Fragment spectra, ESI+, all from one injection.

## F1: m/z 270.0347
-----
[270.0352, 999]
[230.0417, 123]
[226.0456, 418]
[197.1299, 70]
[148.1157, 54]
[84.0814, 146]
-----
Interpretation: Mass differences fit CO2 to 226.0456. Tentative formulas, best first: C12H13ClNO2S+ (55% of fragment height). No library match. RT 1.6 min.

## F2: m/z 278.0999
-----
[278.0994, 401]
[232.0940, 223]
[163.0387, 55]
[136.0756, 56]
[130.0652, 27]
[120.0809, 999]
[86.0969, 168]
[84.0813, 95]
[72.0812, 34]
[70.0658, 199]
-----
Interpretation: Small ions: 136.0756 C8H10NO+, 120.0809 C8H10N+, 86.0969 C5H12N+, 84.0813 C5H10N+, 70.0658 C4H8N+. Tentative formulas, best first: C12H17NNaO5+ (84% of fragment height). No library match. RT 2.7 min.

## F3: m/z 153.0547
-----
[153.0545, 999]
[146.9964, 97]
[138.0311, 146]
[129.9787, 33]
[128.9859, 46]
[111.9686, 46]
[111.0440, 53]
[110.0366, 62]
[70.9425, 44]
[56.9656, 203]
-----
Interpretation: Mass differences fit C2H2O to 111.0440. Ion formula C8H9O3+; adduct and structure open. May be an in-source fragment. RT 1.9 min.

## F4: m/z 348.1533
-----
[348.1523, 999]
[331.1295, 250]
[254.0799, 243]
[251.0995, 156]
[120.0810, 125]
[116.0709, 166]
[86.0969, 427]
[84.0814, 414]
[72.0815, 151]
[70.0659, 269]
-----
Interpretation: Small ions: 120.0810 C8H10N+, 116.0709 C5H10NO2+, 86.0969 C5H12N+, 84.0814 C5H10N+, 72.0815 C4H10N+. Formula: undetermined. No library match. RT 2.3 min.

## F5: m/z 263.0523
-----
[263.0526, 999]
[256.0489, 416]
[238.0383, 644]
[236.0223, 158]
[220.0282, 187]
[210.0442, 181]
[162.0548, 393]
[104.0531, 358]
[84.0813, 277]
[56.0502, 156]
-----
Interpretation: Small ions: 56.0502 C3H6N+. Formula: undetermined. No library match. RT 1.6 min.

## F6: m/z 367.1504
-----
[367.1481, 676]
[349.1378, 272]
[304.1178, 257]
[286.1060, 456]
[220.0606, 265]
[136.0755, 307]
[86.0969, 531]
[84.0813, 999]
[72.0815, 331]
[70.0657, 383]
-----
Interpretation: Small ions: 86.0969 C5H12N+, 84.0813 C5H10N+, 72.0815 C4H10N+, 70.0657 C4H8N+. Tentative formulas, best first: C17H23N2O7+ (87% of fragment height). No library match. RT 2.4 min.

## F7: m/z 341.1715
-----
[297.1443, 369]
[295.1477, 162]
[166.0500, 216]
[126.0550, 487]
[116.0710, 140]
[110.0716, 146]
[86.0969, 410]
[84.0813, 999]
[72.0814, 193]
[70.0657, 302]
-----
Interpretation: Small ions: 126.0550 C6H8NO2+, 86.0969 C5H12N+, 84.0813 C5H10N+, 72.0814 C4H10N+, 70.0657 C4H8N+. Tentative formulas, best first: C17H21N6O2+ (80% of fragment height). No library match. RT 2.1 min.

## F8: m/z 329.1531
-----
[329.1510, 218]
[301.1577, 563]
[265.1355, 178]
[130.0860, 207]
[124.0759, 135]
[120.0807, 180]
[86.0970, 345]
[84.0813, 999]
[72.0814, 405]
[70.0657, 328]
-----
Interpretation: Small ions: 120.0807 C8H10N+, 86.0970 C5H12N+, 84.0813 C5H10N+, 72.0814 C4H10N+, 70.0657 C4H8N+. Tentative formulas, best first: C15H25N2O4S+ (90% of fragment height). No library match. RT 2.6 min.

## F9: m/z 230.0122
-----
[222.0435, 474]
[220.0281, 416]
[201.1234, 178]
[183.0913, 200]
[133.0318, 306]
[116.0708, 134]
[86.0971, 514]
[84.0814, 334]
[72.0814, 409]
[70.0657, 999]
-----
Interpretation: Formula: undetermined. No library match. RT 2.4 min.

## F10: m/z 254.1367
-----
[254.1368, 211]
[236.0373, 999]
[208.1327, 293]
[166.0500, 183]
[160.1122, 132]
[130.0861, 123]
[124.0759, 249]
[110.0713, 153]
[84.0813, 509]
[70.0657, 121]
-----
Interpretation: Mass differences fit CH2O2 to 208.1327. Small ions: 110.0713 C5H8N3+, 84.0813 C5H10N+, 70.0657 C4H8N+. Formula: undetermined. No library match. RT 2.6 min.

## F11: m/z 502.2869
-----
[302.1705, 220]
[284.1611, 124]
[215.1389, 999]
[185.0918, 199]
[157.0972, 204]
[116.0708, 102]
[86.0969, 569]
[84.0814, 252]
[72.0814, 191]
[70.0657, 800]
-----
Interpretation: Likely formula C22H39N5O8 ([M+H]+, ion C22H40N5O8+). Likely class: Polypeptides. Confidence 0.77. RT 2.4 min.

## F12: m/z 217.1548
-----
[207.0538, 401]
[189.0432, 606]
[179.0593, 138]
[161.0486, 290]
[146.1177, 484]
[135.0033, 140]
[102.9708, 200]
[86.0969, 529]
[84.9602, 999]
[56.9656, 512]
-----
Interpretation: Tentative composition C10H21N2O3+. This scan alone may not settle the call. Much of the strong signal is not assigned to this ion. RT 2.0 min.

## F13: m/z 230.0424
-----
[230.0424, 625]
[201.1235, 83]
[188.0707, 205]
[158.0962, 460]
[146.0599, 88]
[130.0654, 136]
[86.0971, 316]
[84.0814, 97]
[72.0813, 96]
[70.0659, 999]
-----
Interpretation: Tentative composition C10H9NNaO4+. Another ion of the same compound would help confirm this. RT 1.9 min.

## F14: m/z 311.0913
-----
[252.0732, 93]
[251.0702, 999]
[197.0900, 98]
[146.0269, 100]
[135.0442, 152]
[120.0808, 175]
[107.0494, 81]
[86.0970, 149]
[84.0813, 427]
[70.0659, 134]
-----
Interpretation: Mass differences fit C2H4O2 to 251.0702. Small ions: 120.0808 C8H10N+, 107.0494 C7H7O+, 86.0970 C5H12N+, 84.0813 C5H10N+, 70.0659 C4H8N+. Formula: undetermined. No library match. RT 2.1 min.

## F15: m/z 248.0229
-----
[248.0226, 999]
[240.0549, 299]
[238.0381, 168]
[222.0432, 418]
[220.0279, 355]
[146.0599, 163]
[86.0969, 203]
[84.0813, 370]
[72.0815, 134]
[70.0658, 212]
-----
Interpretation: Reads as calcium adduct ion (CaC10H10NO4+). Confidence 0.82. RT 2.3 min.

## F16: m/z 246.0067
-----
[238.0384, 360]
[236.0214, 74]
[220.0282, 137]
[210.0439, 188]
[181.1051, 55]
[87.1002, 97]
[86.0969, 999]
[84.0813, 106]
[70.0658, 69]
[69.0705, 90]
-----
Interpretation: Formula: undetermined. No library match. RT 1.7 min.

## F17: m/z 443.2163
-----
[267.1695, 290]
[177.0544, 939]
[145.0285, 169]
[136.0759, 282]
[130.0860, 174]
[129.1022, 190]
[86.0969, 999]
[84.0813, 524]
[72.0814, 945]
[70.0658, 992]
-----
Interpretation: Ion formula C24H31N2O6+; adduct and structure open. Likely class: Cinnamic acids and derivatives. This scan alone may not settle the call. Confidence 0.92. RT 2.4 min.

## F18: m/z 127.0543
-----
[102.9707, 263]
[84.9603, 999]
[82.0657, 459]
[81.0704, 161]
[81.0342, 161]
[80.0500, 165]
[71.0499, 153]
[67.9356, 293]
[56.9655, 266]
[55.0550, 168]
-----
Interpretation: Formula: undetermined. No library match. RT 1.2 min.

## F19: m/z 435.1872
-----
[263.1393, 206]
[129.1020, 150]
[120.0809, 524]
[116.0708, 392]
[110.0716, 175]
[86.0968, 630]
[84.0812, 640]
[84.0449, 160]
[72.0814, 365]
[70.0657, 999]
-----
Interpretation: Small ions: 120.0809 C8H10N+, 116.0708 C5H10NO2+, 86.0968 C5H12N+, 84.0812 C5H10N+, 70.0657 C4H8N+. Tentative formulas, best first: C20H27N4O7+ (87% of fragment height). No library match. RT 2.5 min.

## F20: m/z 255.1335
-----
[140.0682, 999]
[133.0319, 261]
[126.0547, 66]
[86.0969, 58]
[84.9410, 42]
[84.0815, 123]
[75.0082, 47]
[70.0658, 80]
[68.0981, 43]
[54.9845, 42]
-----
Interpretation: Tentative composition C12H19N2O4+. This spectrum alone may not be enough to confirm it. Much of the strong signal is not assigned to this ion. RT 1.6 min.

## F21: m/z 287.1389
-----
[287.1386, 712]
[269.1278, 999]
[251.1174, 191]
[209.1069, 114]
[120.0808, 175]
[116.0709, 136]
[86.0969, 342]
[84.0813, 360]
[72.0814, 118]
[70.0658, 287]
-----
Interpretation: Small ions: 120.0808 C8H10N+, 116.0709 C5H10NO2+, 86.0969 C5H12N+, 84.0813 C5H10N+, 70.0658 C4H8N+. Formula: undetermined. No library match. RT 2.4 min.

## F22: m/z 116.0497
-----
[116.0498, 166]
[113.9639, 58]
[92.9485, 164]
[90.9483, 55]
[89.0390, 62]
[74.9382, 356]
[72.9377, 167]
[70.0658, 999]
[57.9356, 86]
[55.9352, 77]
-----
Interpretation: Small ions: 89.0390 C7H5+. Formula: undetermined. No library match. RT 1.5 min.

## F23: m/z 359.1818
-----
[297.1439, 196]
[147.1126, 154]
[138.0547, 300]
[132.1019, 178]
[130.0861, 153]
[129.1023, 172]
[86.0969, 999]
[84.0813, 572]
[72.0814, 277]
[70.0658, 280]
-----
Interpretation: Small ions: 132.1019 C6H14NO2+, 86.0969 C5H12N+, 84.0813 C5H10N+, 72.0814 C4H10N+, 70.0658 C4H8N+. Tentative formulas, best first: C17H23N6O3+ (84% of fragment height); C16H27N2O7+ (93% of fragment height). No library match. RT 2.2 min.

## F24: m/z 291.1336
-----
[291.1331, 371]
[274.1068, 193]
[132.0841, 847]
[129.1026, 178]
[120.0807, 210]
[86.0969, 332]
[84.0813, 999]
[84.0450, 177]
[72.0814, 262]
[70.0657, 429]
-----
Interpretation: Small ions: 120.0807 C8H10N+, 86.0969 C5H12N+, 84.0813 C5H10N+, 72.0814 C4H10N+, 70.0657 C4H8N+. Formula: undetermined. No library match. RT 2.2 min.

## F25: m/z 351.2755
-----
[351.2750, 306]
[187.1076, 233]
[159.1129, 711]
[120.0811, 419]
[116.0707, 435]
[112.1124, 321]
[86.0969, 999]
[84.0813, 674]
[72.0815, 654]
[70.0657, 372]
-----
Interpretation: Tentative composition C19H35N4O2+. This scan alone may not settle the call. Confidence 0.70. RT 2.5 min.
Structure candidates for C19H34N4O2 [M+H]+, most likely first: NCCCNCCCCNCCCNC(=O)CCc1ccc(O)cc1: 0.29; NCCCNCCCCNCCCNC(=O)CCc1ccccc1O: 0.04; NCCCNCCCCNCCCNC(=O)CCc1cccc(O)c1: 0.03; something else: 0.64

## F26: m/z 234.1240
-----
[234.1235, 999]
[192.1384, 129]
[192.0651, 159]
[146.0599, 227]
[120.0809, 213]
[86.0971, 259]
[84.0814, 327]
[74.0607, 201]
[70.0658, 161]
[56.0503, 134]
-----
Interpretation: Tentative composition C12H16N3O2+. This scan alone may not settle the call. Confidence 0.79. RT 2.3 min.

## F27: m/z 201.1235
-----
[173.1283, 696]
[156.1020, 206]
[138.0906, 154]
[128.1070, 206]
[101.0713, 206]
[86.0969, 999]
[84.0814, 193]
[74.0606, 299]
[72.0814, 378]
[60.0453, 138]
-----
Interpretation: Mass differences fit CO to 173.1283, CH3NO to 156.1020, C5H7NO3 to 72.0814. Likely formula C9H16N2O3 ([M+H]+, ion C9H17N2O3+). Likely class: Carboxylic acids and derivatives. Confidence 0.85. RT 2.1 min.
Structure candidates for C9H16N2O3 [M+H]+, most likely first: Cyclo-(Ile-Ser), CCC(C)C1NC(=O)C(CO)NC1=O: 0.29; CC(C)CC1N=C(O)C(CO)N=C1O: 0.19; something else: 0.52

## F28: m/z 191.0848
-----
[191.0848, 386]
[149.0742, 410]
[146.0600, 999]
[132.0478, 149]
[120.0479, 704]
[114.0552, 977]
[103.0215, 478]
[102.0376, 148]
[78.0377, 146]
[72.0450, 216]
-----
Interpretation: Mass differences fit C2H2O to 149.0742. Likely formula C7H14N2O2S ([M+H]+, ion C7H15N2O2S+). Likely class: Carboxylic acids and derivatives. Confidence 0.82. RT 2.4 min.
Structure candidates for C7H14N2O2S [M+H]+, most likely first: S-[2-(3-aminopropanoylamino)ethyl] ethanethioate, CC(=O)SCCNC(=O)CCN: 0.24; 3-acetamido-N-(2-sulfanylethyl)propanamide, CC(=O)NCCC(=O)NCCS: 0.05; CC(=O)NCCC(=O)SCCN (in silico): 0.04; something else: 0.67

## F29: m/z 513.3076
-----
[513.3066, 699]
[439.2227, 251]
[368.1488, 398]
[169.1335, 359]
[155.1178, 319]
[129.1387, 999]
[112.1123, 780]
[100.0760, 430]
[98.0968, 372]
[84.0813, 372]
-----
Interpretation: Small ions: 129.1387 C7H17N2+, 112.1123 C7H14N+, 100.0760 C5H10NO+, 98.0968 C6H12N+, 84.0813 C5H10N+. Formula: undetermined. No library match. RT 2.3 min.

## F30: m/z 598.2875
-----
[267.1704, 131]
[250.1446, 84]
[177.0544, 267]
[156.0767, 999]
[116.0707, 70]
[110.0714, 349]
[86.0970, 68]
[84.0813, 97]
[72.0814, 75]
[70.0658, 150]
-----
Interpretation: Small ions: 156.0767 C6H10N3O2+, 110.0714 C5H8N3+, 84.0813 C5H10N+, 72.0814 C4H10N+, 70.0658 C4H8N+. Formula: undetermined. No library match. RT 2.4 min.

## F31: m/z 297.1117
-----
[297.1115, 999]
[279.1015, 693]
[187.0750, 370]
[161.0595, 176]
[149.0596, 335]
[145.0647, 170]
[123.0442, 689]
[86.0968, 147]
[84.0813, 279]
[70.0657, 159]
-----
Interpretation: Mass differences fit H2O to 279.1015. Small ions: 123.0442 C7H7O2+, 86.0968 C5H12N+, 84.0813 C5H10N+, 70.0657 C4H8N+. Formula: undetermined. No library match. RT 2.6 min.

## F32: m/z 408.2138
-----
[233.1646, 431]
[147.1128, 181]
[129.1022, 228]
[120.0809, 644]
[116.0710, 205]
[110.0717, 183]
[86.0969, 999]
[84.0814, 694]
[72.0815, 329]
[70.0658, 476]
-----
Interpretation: [M+H]+ of C20H29N3O6; a weak lead is Leu-Glu-Phe, CC(C)CC(N)C(=O)NC(CCC(=O)O)C(=O)NC(Cc1ccccc1)C(=O)O or something close to it. Confidence 0.52. RT 2.2 min.

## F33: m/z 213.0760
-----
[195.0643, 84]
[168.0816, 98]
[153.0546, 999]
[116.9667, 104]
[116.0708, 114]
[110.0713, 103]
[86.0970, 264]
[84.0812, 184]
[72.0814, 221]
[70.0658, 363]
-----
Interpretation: Mass differences fit C2H4O2 to 153.0546. Small ions: 153.0546 C8H9O3+, 110.0713 C5H8N3+, 70.0658 C4H8N+. Formula: undetermined. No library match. RT 2.0 min.

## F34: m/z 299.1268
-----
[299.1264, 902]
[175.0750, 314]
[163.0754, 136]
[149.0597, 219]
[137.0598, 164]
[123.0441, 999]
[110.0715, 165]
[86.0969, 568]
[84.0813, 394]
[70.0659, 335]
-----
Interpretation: Small ions: 123.0441 C7H7O2+, 110.0715 C5H8N3+, 86.0969 C5H12N+, 84.0813 C5H10N+, 70.0659 C4H8N+. Tentative formulas, best first: C13H20ClN4O2+ (96% of fragment height). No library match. RT 2.5 min.

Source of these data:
Source: Rattus norvegicus
Mass spectrometer: Q Exactive
Sample metadata: treatment: prebiotic diet (GOS and polydextrose); latitude and longitude as deposited: 42.06 N, 87.67 W; method: C18 reverse phase, positive mode, Q Exactive; extract: methanol-water methanol-water (1:1); material: feces; strain: Sprague Dawley; time: time point 1
Dataset: ONR Primary - Stool and Plasma
Keywords: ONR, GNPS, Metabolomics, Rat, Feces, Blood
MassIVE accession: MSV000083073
